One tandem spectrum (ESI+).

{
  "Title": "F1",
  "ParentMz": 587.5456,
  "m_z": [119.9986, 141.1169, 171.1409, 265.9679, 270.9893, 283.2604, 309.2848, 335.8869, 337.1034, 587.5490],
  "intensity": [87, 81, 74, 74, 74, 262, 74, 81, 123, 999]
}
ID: Ion formula C36H72N2NaO2+; adduct and structure open. This ion alone may not settle the call. Retention time: 583 s.

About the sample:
Organism: Homo sapiens
Instrument: maXis
Study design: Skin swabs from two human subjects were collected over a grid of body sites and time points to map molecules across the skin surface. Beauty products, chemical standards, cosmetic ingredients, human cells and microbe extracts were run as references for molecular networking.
This injection: material: skin swab
Study: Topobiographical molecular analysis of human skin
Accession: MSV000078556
